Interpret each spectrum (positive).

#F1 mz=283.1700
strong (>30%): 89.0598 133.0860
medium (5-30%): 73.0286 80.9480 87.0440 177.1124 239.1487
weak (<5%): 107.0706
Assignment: Small ions: 133.0860 C6H13O3+, 89.0598 C4H9O2+, 87.0440 C4H7O2+, 73.0286 C3H5O2+. Retention time: 4.2 min.

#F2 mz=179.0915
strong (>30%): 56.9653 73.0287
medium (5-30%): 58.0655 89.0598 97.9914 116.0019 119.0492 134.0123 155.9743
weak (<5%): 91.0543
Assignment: Tentative composition C7H15O5+. Retention time: 4.2 min.
Possible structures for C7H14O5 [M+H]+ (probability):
- 2-[2-(2-hydroxyethoxy)ethoxy]ethyl formate, O=COCCOCCOCCO (40%)
- none of these (60%)
Annotated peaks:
- 89.0598 = C4H9O2+ loss of C3H6O3
- 73.0287 = C3H5O2+

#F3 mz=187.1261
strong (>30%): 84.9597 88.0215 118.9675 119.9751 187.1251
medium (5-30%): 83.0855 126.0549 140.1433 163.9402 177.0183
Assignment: Reads as inorganic or metal-containing ion. Retention time: 4.3 min.

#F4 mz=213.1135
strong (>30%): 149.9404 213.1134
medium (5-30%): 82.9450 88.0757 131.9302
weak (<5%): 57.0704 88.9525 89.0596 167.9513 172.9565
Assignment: Reads as inorganic or metal-containing ion. Retention time: 4.3 min.

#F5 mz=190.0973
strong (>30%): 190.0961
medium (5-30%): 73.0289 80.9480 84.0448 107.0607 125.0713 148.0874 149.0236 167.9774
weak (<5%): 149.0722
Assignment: The ion is C10H12N3O+. A better scan would help confirm this. Retention time: 4.3 min.

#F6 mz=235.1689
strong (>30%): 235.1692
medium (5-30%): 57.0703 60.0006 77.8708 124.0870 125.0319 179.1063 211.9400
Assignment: [M+H]+ of C15H22O2, probably 3,5-Ditert-butyl-4-hydroxybenzaldehyde, CC(C)(C)c1cc(C=O)cc(C(C)(C)C)c1O. Retention time: 4.3 min.
Possible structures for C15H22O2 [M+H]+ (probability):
- 3,5-Ditert-butyl-4-hydroxybenzaldehyde, CC(C)(C)c1cc(C=O)cc(C(C)(C)C)c1O (71%)
- 3,5-Di-tert-butylsalicylaldehyde, CC(C)(C)c1cc(C=O)c(O)c(C(C)(C)C)c1 (8%)
- none of these (21%)
Annotated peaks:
- 235.1692 = C15H23O2+ precursor
- 179.1063 = C11H15O2+ (piece *c1cc(C=O)cc(C(C)(C)C)c1O)
- 57.0703 = C4H9+ (piece *C(C)(C)C)

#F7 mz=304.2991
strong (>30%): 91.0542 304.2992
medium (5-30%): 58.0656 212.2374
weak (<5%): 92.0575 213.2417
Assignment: [M]+ of C21H38N; probably Benzododecinium, CCCCCCCCCCCC[N+](C)(C)Cc1ccccc1 or a near isomer. Retention time: 4.3 min.
Possible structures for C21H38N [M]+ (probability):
- Benzododecinium, CCCCCCCCCCCC[N+](C)(C)Cc1ccccc1 (70%)
- none of these (30%)
Annotated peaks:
- 304.2992 = C21H38N+ precursor
- 212.2374 = C14H30N+ loss of C7H8
- 91.0542 = C7H7+
- 58.0656 = C3H8N+

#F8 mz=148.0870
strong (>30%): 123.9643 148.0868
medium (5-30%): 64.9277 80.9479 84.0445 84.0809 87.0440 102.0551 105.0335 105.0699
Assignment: Tentative composition C8H10N3+. This spectrum alone may not be enough to confirm it. Retention time: 4.3 min.

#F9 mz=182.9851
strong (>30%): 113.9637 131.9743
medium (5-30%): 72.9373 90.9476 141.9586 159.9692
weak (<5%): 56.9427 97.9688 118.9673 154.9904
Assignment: Reads as inorganic or metal-containing ion. Retention time: 4.3 min.

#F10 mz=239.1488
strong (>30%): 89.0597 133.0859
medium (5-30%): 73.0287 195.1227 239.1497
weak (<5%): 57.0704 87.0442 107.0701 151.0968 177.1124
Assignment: [M+H]+ of C10H22O6, probably pentaethylene glycol, OCCOCCOCCOCCOCCO. Retention time: 4.3 min.
Possible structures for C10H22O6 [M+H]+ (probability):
- pentaethylene glycol, OCCOCCOCCOCCOCCO (88%)
- none of these (12%)
Annotated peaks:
- 239.1497 = C10H23O6+ precursor
- 195.1227 = C8H19O5+ loss of C2H4O
- 151.0968 = C6H15O4+ (piece *OCCOCCOCCO)
- 133.0859 = C6H13O3+ (piece *CCOCCOCCO)
- 107.0701 = C4H11O3+ (piece *OCCOCCO)
- 89.0597 = C4H9O2+ (piece *CCOCCO)
- 73.0287 = C3H5O2+
- 57.0704 = C4H9+

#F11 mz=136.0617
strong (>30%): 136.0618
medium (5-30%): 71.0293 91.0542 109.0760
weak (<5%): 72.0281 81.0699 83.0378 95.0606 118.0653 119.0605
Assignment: Tentative composition C5H6N5+. A better scan would help confirm this. Retention time: 4.3 min.

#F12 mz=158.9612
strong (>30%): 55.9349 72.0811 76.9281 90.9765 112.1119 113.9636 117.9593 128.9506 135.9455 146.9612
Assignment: Reads as inorganic or metal-containing ion. Retention time: 4.3 min.

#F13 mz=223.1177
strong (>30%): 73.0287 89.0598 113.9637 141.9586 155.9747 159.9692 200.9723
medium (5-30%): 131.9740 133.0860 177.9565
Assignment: Tentatively 2-[2-[2-(2-hydroxyethoxy)ethoxy]ethoxy]ethyl formate, O=COCCOCCOCCOCCO (C9H18O6, [M+H]+). Some main peaks are unassigned, so the spectrum may be mixed. Retention time: 4.3 min.

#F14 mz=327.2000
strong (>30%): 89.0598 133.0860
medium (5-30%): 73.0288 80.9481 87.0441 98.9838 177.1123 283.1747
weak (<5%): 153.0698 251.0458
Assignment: [M+H]+ of C14H30O8, probably heptaethylene glycol, OCCOCCOCCOCCOCCOCCOCCO. Class: Organooxygen compounds. Retention time: 4.3 min.
Possible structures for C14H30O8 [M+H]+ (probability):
- heptaethylene glycol, OCCOCCOCCOCCOCCOCCOCCO (73%)
- none of these (27%)
Annotated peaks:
- 283.1747 = C12H27O7+ loss of C2H4O
- 177.1123 = C8H17O4+ (piece *CCOCCOCCOCCO)
- 153.0698 = C12H9+
- 133.0860 = C6H13O3+ (piece *CCOCCOCCO)
- 89.0598 = C4H9O2+ (piece *CCOCCO)
- 87.0441 = C4H7O2+
- 73.0288 = C3H5O2+

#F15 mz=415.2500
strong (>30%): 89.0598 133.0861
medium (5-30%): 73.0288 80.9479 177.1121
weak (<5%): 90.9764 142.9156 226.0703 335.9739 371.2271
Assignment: Small ions: 133.0861 C6H13O3+, 89.0598 C4H9O2+, 73.0288 C3H5O2+. Candidate ion formulas, none certain: C22H39O5S+, score 0.18. Retention time: 4.3 min.

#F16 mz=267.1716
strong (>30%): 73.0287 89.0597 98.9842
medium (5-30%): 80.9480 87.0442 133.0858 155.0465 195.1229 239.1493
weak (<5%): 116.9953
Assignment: Candidate ion formulas, none certain: C12H28O4P+, score 0.52; C13H28ClO3+, score 0.08. If right, neutral C12H27O4P, [M+H]+. Assuming C12H28O4P+: fragment formulas: 155.0465 C4H12O4P+, 98.9842 H4O4P+. Retention time: 4.3 min.

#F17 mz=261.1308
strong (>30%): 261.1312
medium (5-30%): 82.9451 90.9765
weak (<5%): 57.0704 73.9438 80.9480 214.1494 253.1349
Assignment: The ion is C10H22NaO6+. This ion alone may not settle the call. Retention time: 4.3 min.

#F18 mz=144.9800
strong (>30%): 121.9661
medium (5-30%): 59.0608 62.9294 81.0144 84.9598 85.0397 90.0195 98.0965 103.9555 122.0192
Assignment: Unknown. Retention time: 4.4 min.

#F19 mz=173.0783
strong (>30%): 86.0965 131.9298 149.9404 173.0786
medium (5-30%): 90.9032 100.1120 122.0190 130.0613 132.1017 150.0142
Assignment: Unknown. Retention time: 4.4 min.

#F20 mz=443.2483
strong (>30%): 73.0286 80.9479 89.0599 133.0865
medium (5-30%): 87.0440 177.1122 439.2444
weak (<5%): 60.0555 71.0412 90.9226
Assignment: Likely formula C19H38O11 ([M+H]+, ion C19H39O11+). Retention time: 4.4 min.
Possible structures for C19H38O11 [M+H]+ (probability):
- O=COCCOCCOCCOCCOCCOCCOCCOCCOCCO (in silico) (17%)
- O=C(O)CCOCCOCCOCCOCCOCCOCCOCCOCCO (5%)
- none of these (78%)
Annotated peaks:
- 177.1122 = C8H17O4+
- 133.0865 = C6H13O3+
- 89.0599 = C4H9O2+
- 87.0440 = C4H7O2+
- 73.0286 = C3H5O2+

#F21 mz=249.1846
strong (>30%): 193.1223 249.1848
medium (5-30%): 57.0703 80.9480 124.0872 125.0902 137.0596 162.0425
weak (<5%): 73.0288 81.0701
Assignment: Tentatively 3',5'-Bis(tert-butyl)-4'-hydroxyacetophenone, CC(=O)c1cc(C(C)(C)C)c(O)c(C(C)(C)C)c1 (C16H24O2, [M+H]+). Retention time: 4.4 min.
Possible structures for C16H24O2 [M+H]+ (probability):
- 3',5'-Bis(tert-butyl)-4'-hydroxyacetophenone, CC(=O)c1cc(C(C)(C)C)c(O)c(C(C)(C)C)c1 (69%)
- methyl 3,5-ditert-butylbenzoate, COC(=O)c1cc(C(C)(C)C)cc(C(C)(C)C)c1 (6%)
- 3,5-ditert-butyl-2-methoxybenzaldehyde, COc1c(C=O)cc(C(C)(C)C)cc1C(C)(C)C (4%)
- none of these (21%)
Annotated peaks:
- 249.1848 = C16H25O2+ precursor
- 193.1223 = C12H17O2+ loss of C4H8
- 137.0596 = C8H9O2+
- 57.0703 = C4H9+

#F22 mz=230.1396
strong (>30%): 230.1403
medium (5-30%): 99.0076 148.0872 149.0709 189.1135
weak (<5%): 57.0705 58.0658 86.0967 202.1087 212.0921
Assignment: Tentative composition C12H16N5+. Retention time: 4.4 min.
Annotated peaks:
- 230.1403 = C12H16N5+ precursor
- 202.1087 = C10H12N5+ loss of C2H4
- 189.1135 = C10H13N4+ loss of C2H3N
- 148.0872 = C8H10N3+ loss of C4H6N2
- 86.0967 = C5H12N+
- 58.0658 = C3H8N+
- 57.0705 = C4H9+

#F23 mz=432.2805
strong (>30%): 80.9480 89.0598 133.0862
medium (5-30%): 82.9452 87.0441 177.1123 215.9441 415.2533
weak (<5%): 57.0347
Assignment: [M+NH4]+ of C18H38O10, probably Nonaethylene glycol, OCCOCCOCCOCCOCCOCCOCCOCCOCCO. Class: Organooxygen compounds. Retention time: 4.4 min.
Possible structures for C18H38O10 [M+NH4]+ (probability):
- Nonaethylene glycol, OCCOCCOCCOCCOCCOCCOCCOCCOCCO (85%)
- none of these (15%)
Annotated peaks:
- 415.2533 = C18H39O10+ loss of NH3
- 177.1123 = C8H17O4+ (piece *CCOCCOCCOCCO)
- 133.0862 = C6H13O3+ (piece *CCOCCOCCO)
- 89.0598 = C4H9O2+ (piece *CCOCCO)
- 87.0441 = C4H7O2+

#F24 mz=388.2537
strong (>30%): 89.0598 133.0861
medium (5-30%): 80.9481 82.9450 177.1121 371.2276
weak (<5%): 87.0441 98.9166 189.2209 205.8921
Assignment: [M+NH4]+ of C16H34O9, probably Octaethylene glycol, OCCOCCOCCOCCOCCOCCOCCOCCO. Class: Organooxygen compounds. Retention time: 4.4 min.
Possible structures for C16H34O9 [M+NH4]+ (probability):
- Octaethylene glycol, OCCOCCOCCOCCOCCOCCOCCOCCO (88%)
- none of these (12%)
Annotated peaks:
- 371.2276 = C16H35O9+ loss of NH3
- 177.1121 = C8H17O4+ (piece *CCOCCOCCOCCO)
- 133.0861 = C6H13O3+ (piece *CCOCCOCCO)
- 89.0598 = C4H9O2+ (piece *CCOCCO)
- 87.0441 = C4H7O2+

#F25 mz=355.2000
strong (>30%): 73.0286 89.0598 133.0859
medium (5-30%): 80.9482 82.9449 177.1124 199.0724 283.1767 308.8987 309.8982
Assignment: Small ions: 133.0859 C6H13O3+, 89.0598 C4H9O2+, 73.0286 C3H5O2+. Retention time: 4.4 min.

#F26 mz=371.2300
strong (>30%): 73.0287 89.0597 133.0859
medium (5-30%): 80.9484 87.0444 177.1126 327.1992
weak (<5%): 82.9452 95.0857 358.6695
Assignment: Small ions: 133.0859 C6H13O3+, 89.0597 C4H9O2+, 87.0444 C4H7O2+, 73.0287 C3H5O2+. Retention time: 4.5 min.

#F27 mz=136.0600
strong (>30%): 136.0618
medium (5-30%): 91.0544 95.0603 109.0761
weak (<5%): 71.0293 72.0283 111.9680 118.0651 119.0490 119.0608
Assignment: Not annotated. Retention time: 4.5 min.

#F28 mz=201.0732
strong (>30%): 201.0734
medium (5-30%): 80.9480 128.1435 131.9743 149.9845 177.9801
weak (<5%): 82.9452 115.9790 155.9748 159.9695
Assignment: Reads as inorganic or metal-containing ion. Retention time: 4.5 min.

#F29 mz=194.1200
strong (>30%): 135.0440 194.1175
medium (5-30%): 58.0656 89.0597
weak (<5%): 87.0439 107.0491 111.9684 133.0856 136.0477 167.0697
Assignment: Likely formula C11H15NO2 ([M+H]+, ion C11H16NO2+). Retention time: 4.5 min.
Possible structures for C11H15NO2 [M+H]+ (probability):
- Butyl 4-aminobenzoate, CCCCOC(=O)c1ccc(N)cc1 (20%)
- pentyl pyridine-4-carboxylate, CCCCCOC(=O)c1ccncc1 (4%)
- none of these (76%)
Annotated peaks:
- 194.1175 = C11H16NO2+ precursor
- 135.0440 = C8H7O2+ loss of C3H9N
- 58.0656 = C3H8N+

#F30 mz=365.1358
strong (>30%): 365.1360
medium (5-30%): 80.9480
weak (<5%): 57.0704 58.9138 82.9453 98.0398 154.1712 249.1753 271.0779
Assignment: Tentative composition C20H22NaO5+. A better scan would help confirm this. Retention time: 4.5 min.

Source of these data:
Acquired on: Q Exactive
Run type: blank
Method: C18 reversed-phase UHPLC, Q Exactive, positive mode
Data set: EMP 500 Metabolomics
